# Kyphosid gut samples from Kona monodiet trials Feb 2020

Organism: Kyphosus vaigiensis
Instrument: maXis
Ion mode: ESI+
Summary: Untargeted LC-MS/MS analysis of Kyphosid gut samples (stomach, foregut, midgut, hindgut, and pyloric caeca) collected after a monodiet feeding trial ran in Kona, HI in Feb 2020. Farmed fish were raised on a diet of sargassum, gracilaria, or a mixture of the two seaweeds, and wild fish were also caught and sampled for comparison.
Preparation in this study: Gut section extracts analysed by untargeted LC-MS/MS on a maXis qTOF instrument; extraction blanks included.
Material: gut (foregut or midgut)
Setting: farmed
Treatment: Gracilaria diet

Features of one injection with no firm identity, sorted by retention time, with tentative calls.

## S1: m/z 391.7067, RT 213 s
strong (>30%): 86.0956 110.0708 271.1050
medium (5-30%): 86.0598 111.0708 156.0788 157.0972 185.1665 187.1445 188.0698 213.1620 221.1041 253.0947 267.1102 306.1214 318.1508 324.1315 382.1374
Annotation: By mass alone: 157.0972 C7H13N2O2+, 110.0708 C5H8N3+, 86.0956 C5H12N+, 86.0598 C4H8NO+. Formula: undetermined. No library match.

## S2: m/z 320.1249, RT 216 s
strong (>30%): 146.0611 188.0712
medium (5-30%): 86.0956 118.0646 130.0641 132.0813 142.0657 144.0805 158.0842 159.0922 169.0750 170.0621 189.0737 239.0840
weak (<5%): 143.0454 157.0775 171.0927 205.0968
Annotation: [M+H]+ of C15H17N3O5; a weak lead is aspartyltryptophan, NC(CC(=O)O)C(=O)NC(Cc1c[nH]c2ccccc12)C(=O)O or something close to it. Class: Carboxylic acids and derivatives.
Candidates for C15H17N3O5 [M+H]+, with the chance of each: aspartyltryptophan, NC(CC(=O)O)C(=O)NC(Cc1c[nH]c2ccccc12)C(=O)O, p=0.61; NC(CC(=O)NC(Cc1c[nH]c2ccccc12)C(=O)O)C(=O)O, p=0.04; not listed, p=0.35
Assigned peaks: 86.0956 C5H12N+; 118.0646 C8H8N+; 130.0641 C9H8N+ (C6H10N2O5 lost); 132.0813 C9H10N+ (C6H8N2O5 lost); 142.0657 C10H8N+ (C5H10N2O5 lost); 143.0454 C5H7N2O3+ (C10H11NO2 lost); 144.0805 C10H10N+ (C5H8N2O5 lost); 159.0922 C10H11N2+ (C5H7NO5 lost); 169.0750 C11H9N2+ (C4H9NO5 lost); 188.0712 C11H10NO2+ (C4H8N2O3 lost); 205.0968 C11H13N2O2+ (C4H5NO3 lost)

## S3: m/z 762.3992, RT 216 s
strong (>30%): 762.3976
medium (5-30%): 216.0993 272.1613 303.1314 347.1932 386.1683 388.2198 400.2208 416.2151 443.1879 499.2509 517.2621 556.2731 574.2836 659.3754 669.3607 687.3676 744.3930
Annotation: Mass differences fit C2H5NO2 to 687.3676. Formula: undetermined. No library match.

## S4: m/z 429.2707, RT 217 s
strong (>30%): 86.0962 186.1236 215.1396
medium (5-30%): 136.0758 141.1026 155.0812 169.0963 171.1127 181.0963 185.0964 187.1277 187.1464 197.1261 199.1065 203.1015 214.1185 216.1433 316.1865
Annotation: Best ion formula, uncertain: C20H37N4O6+.
Assigned peaks: 86.0962 C5H12N+; 136.0758 C8H10NO+; 141.1026 C7H13N2O+; 155.0812 C7H11N2O2+; 169.0963 C8H13N2O2+; 171.1127 C8H15N2O2+; 181.0963 C9H13N2O2+; 185.0964 C13H13O+; 186.1236 C8H16N3O2+; 203.1015 C8H15N2O4+; 214.1185 C9H16N3O3+; 215.1396 C10H19N2O3+; 316.1865 C14H26N3O5+ (C6H11NO lost)

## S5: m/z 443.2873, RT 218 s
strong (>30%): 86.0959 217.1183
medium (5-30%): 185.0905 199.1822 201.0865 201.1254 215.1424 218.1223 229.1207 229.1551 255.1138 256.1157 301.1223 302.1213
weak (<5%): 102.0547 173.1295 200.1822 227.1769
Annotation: Ion C21H39N4O6+, likely [M+H]+ of C21H38N4O6; structure open.
Candidates for C21H38N4O6 [M+H]+, with the chance of each: CCC(C)C(N)C(=O)NC(C(=O)N1CCCC1C(=O)NC(C(=O)O)C(C)O)C(C)CC (in silico), p=0.04; CCC(C)C(NC(=O)C(N)CC(C)C)C(=O)N1CCCC1C(=O)NC(C(=O)O)C(C)O (in silico), p=0.03; CC(C)CC(N)C(=O)NC(CC(C)C)C(=O)N1CCCC1C(=O)NC(C(=O)O)C(C)O (in silico), p=0.03; not listed, p=0.90
Assigned peaks: 86.0959 C5H12N+; 102.0547 C4H8NO2+; 201.0865 C8H13N2O4+; 215.1424 C15H19O+; 217.1183 C9H17N2O4+; 229.1551 C11H21N2O3+

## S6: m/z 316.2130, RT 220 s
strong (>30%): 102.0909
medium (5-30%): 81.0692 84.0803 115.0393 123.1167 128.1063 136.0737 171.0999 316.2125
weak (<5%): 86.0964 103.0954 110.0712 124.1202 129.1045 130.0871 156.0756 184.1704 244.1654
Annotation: Ion C16H30NO5+, likely [M+H]+ of C16H29NO5; structure open.
Candidates for C16H29NO5 [M+H]+, with the chance of each: COC(=O)CCC(=O)OCCN1C(C)(C)CC(O)CC1(C)C, p=0.11; CC1(C)CC(OC(=O)CCCC(=O)O)CC(C)(C)N1CCO (in silico), p=0.03; COC(=O)CCC(=O)OC1CC(C)(C)N(CCO)C(C)(C)C1 (in silico), p=0.03; not listed, p=0.83
Assigned peaks: 81.0692 C6H9+; 84.0803 C5H10N+; 86.0964 C5H12N+; 102.0909 C5H12NO+; 115.0393 C5H7O3+; 123.1167 C9H15+ (C7H15NO5 lost); 128.1063 C7H14NO+ (C9H16O4 lost); 316.2125 C16H30NO5+ (precursor)

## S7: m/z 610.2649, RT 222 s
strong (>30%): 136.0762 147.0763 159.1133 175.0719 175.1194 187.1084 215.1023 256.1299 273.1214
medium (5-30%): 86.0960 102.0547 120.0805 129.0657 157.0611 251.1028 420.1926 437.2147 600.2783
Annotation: By mass alone: 147.0763 C5H11N2O3+, 136.0762 C8H10NO+, 129.0657 C5H9N2O2+, 120.0805 C8H10N+, 102.0547 C4H8NO2+, 86.0960 C5H12N+. Formula: undetermined. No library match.

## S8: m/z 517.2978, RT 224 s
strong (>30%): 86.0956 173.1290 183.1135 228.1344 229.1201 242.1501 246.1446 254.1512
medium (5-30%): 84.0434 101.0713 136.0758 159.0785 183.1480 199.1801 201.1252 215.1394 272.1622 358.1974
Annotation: Ion C22H41N6O8+, likely [M+H]+ of C22H40N6O8; structure open. A better scan would help confirm this.
Assigned peaks: 86.0956 C5H12N+; 101.0713 C4H9N2O+; 136.0758 C8H10NO+; 159.0785 C9H9N3+•; 173.1290 C8H17N2O2+; 183.1135 C9H15N2O2+; 199.1801 C11H23N2O+; 201.1252 C12H15N3+•; 215.1394 C10H19N2O3+; 228.1344 C10H18N3O3+; 229.1201 C11H13N6+; 242.1501 C11H20N3O3+; 246.1446 C10H20N3O4+; 358.1974 C16H28N3O6+ (C6H13N3O2 lost)

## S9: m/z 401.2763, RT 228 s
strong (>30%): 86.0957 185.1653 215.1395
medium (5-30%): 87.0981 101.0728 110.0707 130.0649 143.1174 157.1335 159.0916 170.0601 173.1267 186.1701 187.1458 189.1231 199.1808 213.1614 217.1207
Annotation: Ion C19H37N4O5+, likely [M+H]+ of C19H36N4O5; structure open. A better scan would help confirm this.
Assigned peaks: 86.0957 C5H12N+; 110.0707 C5H8N3+; 130.0649 C9H8N+; 143.1174 C7H15N2O+; 157.1335 C8H17N2O+; 159.0916 C10H11N2+; 170.0601 C11H8NO+; 185.1653 C10H21N2O+; 189.1231 C8H17N2O3+; 199.1808 C11H23N2O+; 215.1395 C10H19N2O3+ (C9H18N2O2 lost)

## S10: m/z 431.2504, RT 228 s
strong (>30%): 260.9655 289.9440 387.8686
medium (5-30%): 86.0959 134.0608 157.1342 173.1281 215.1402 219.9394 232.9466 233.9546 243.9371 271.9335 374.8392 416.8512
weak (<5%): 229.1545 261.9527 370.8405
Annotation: By mass alone: 157.1342 C8H17N2O+, 86.0959 C5H12N+. Formula: undetermined. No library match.

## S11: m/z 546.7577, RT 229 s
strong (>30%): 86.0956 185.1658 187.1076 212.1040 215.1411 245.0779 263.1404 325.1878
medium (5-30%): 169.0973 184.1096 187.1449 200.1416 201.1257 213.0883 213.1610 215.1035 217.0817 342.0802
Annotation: By mass alone: 86.0956 C5H12N+. Formula: undetermined. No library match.

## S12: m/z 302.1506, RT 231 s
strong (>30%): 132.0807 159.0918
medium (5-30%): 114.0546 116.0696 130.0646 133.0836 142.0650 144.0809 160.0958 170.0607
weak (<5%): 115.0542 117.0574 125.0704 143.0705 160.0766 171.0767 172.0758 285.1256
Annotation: [M+H]+ of C16H19N3O3; probably trp-pro, NC(Cc1c[nH]c2ccccc12)C(=O)N1CCCC1C(=O)O or a near isomer.
Candidates for C16H19N3O3 [M+H]+, with the chance of each: trp-pro, NC(Cc1c[nH]c2ccccc12)C(=O)N1CCCC1C(=O)O, p=0.84; not listed, p=0.16
Assigned peaks: 114.0546 C5H8NO2+ (C11H12N2O lost); 116.0696 C5H10NO2+ (C11H10N2O lost); 125.0704 C6H9N2O+ (C10H11NO2 lost); 130.0646 C9H8N+ (C7H12N2O3 lost); 132.0807 C9H10N+ (C7H10N2O3 lost); 142.0650 C10H8N+ (C6H12N2O3 lost); 144.0809 C10H10N+ (C6H10N2O3 lost); 159.0918 C10H11N2+ (C6H9NO3 lost); 170.0607 C11H8NO+ (C5H12N2O2 lost)

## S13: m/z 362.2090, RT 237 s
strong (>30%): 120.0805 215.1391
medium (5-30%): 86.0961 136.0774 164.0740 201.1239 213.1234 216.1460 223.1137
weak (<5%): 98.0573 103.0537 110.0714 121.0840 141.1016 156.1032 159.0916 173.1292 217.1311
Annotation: [M+H]+ of C19H27N3O4; a weak lead is Phe-Pro-Val, CC(C)C(NC(=O)C1CCCN1C(=O)C(N)Cc1ccccc1)C(=O)O or something close to it. A better scan would help confirm this.
Candidates for C19H27N3O4 [M+H]+, with the chance of each: Phe-Pro-Val, CC(C)C(NC(=O)C1CCCN1C(=O)C(N)Cc1ccccc1)C(=O)O, p=0.56; not listed, p=0.44
Assigned peaks: 86.0961 C5H12N+; 110.0714 C5H8N3+; 120.0805 C8H10N+; 173.1292 C8H17N2O2+ (C11H11NO2 lost); 201.1239 C9H17N2O3+ (C10H11NO lost); 213.1234 C10H17N2O3+ (C9H11NO lost); 215.1391 C10H19N2O3+ (C9H9NO lost)

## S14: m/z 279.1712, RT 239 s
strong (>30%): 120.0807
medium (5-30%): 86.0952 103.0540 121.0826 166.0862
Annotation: [M+H]+ of C15H22N2O3; a weak lead is H-Phe-Leu-OH, CC(C)CC(NC(=O)C(N)Cc1ccccc1)C(=O)O or something close to it.
Assigned peaks: 103.0540 C8H7+ (C7H16N2O3 lost); 120.0807 C8H10N+ (C7H13NO3 lost); 166.0862 C9H12NO2+ (C6H11NO lost)

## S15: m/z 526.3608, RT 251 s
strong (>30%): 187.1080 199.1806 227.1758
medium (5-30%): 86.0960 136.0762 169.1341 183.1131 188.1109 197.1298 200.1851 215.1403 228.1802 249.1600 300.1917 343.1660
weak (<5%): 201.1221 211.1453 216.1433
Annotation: By mass alone: 169.1341 C9H17N2O+, 136.0762 C8H10NO+, 86.0960 C5H12N+. Formula: undetermined. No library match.

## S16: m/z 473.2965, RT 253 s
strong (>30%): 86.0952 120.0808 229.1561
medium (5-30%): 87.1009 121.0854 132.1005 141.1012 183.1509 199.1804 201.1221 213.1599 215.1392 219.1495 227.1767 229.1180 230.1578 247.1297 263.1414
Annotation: Ion C22H41N4O7+, likely [M+H]+ of C22H40N4O7; structure open. A better scan would help confirm this.
Assigned peaks: 120.0808 C8H10N+; 141.1012 C7H13N2O+; 199.1804 C11H23N2O+; 213.1599 C11H21N2O2+; 215.1392 C10H19N2O3+; 219.1495 C13H19N2O+; 229.1180 C10H17N2O4+; 229.1561 C14H19N3+•; 247.1297 C10H19N2O5+

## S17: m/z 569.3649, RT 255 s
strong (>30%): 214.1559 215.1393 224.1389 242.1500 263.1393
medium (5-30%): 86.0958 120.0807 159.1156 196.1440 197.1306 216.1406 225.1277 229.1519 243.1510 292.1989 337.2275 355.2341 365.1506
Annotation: Ion C27H49N6O7+, likely [M+H]+ of C27H48N6O7; structure open.
Assigned peaks: 86.0958 C5H12N+; 120.0807 C8H10N+; 196.1440 C10H18N3O+; 215.1393 C10H19N2O3+; 224.1389 C11H18N3O2+; 225.1277 C16H17O+; 242.1500 C11H20N3O3+; 263.1393 C14H19N2O3+; 292.1989 C11H26N5O4+; 355.2341 C17H31N4O4+

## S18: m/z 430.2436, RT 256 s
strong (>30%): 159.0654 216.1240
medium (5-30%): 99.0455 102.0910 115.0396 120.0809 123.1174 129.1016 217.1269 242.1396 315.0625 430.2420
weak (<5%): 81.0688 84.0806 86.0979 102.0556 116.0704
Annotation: Likely COC(=O)CCC(=O)OCCN1C(C)(C)CC(OC(=O)CCC(=O)OC)CC1(C)C (C21H35NO8, [M+H]+).
Candidates for C21H35NO8 [M+H]+, with the chance of each: COC(=O)CCC(=O)OCCN1C(C)(C)CC(OC(=O)CCC(=O)OC)CC1(C)C, p=0.77; not listed, p=0.23
Assigned peaks: 102.0910 C5H12NO+; 115.0396 C5H7O3+ (*C(=O)CCC(=O)OC); 116.0704 C5H10NO2+; 120.0809 C8H10N+; 123.1174 C9H15+; 159.0654 C7H11O4+ (*CCOC(=O)CCC(=O)OC); 216.1240 C10H18NO4+; 242.1396 C12H20NO4+ (C9H16O4 lost); 430.2420 C21H36NO8+ (precursor)

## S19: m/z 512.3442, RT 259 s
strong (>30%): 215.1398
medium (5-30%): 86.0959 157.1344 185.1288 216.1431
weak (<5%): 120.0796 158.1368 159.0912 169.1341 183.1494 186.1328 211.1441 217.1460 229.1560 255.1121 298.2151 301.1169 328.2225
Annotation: Ion C25H46N5O6+, likely [M+H]+ of C25H45N5O6; structure open. A better scan would help confirm this.
Assigned peaks: 86.0959 C5H12N+; 157.1344 C8H17N2O+; 185.1288 C9H17N2O2+; 215.1398 C10H19N2O3+; 328.2225 C16H30N3O4+ (C9H16N2O2 lost)

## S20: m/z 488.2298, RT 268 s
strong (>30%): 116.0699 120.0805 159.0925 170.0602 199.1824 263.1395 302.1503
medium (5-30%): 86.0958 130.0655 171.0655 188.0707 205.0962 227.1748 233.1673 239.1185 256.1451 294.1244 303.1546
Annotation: [M+H]+ of C27H29N5O4; probably NC(Cc1c[nH]c2ccccc12)C(=O)N1CCCC1C(=O)NC(Cc1c[nH]c2ccccc12)C(=O)O or a near isomer.
Candidates for C27H29N5O4 [M+H]+, with the chance of each: NC(Cc1c[nH]c2ccccc12)C(=O)N1CCCC1C(=O)NC(Cc1c[nH]c2ccccc12)C(=O)O, p=0.73; NC(Cc1c[nH]c2ccccc12)C(=O)NC(Cc1c[nH]c2ccccc12)C(=O)N1CCCC1C(=O)O, p=0.07; not listed, p=0.20
Assigned peaks: 86.0958 C5H12N+; 116.0699 C5H10NO2+; 120.0805 C8H10N+; 130.0655 C9H8N+; 159.0925 C10H11N2+; 170.0602 C11H8NO+; 188.0707 C11H10NO2+; 205.0962 C11H13N2O2+; 239.1185 C15H15N2O+; 256.1451 C15H18N3O+; 263.1395 C14H19N2O3+; 294.1244 C17H16N3O2+ (C10H14N2O2 lost); 302.1503 C16H20N3O3+ (C11H10N2O lost)

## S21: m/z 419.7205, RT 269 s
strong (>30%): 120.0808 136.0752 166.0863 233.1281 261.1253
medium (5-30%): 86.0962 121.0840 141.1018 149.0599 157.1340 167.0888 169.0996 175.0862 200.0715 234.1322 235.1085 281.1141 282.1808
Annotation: By mass alone: 157.1340 C8H17N2O+, 120.0808 C8H10N+, 86.0962 C5H12N+. Formula: undetermined. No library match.

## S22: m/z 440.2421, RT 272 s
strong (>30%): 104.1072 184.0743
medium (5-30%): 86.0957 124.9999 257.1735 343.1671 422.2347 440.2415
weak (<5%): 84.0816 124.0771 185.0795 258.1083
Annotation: Composition C19H39NO8P+; not identified further.

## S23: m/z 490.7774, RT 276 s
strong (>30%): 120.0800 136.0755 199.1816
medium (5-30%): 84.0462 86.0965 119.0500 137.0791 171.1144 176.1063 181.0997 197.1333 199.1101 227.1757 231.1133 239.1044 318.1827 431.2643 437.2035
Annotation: By mass alone: 120.0800 C8H10N+, 86.0965 C5H12N+. Formula: undetermined. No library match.

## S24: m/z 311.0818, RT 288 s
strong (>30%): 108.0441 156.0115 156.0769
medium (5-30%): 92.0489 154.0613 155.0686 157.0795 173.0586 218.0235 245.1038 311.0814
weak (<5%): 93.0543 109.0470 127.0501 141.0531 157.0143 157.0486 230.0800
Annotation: Likely Sulfadimethoxine, COc1cc(NS(=O)(=O)c2ccc(N)cc2)nc(OC)n1 (C12H14N4O4S, [M+H]+). Class: Benzene and substituted derivatives.
Candidates for C12H14N4O4S [M+H]+, with the chance of each: Sulfadimethoxine, COc1cc(NS(=O)(=O)c2ccc(N)cc2)nc(OC)n1, p=0.79; sulphamoprine, COc1cc(OC)nc(NS(=O)(=O)c2ccc(N)cc2)n1, p=0.09; Sulfadoxine, COc1ncnc(NS(=O)(=O)c2ccc(N)cc2)c1OC, p=0.05; not listed, p=0.07
Assigned peaks: 92.0489 C6H6N+ (*c1ccc(N)cc1); 108.0441 C6H6NO+; 154.0613 C6H8N3O2+ (*Nc1cc(OC)nc(OC)n1); 156.0115 C6H6NO2S+ (*S(=O)(=O)c1ccc(N)cc1); 156.0769 C6H10N3O2+ (*Nc1cc(OC)nc(OC)n1); 218.0235 C6H8N3O4S+ (*S(=O)(=O)Nc1cc(OC)nc(OC)n1); 245.1038 C12H13N4O2+ (H2O2S lost); 311.0814 C12H15N4O4S+ (precursor)

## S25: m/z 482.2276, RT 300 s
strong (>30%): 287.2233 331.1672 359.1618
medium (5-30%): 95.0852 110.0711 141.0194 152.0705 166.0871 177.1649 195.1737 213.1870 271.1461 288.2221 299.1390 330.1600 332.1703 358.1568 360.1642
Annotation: Best ion formula, uncertain: C26H32N3O6+. A better scan would help confirm this.
Assigned peaks: 95.0852 C7H11+; 110.0711 C5H8N3+; 152.0705 C8H10NO2+; 166.0871 C9H12NO2+; 195.1737 C13H23O+; 299.1390 C17H19N2O3+ (C9H13NO3 lost); 330.1600 C21H20N3O+ (C5H12O5 lost); 331.1672 C21H21N3O+•; 359.1618 C19H23N2O5+ (C7H9NO lost)
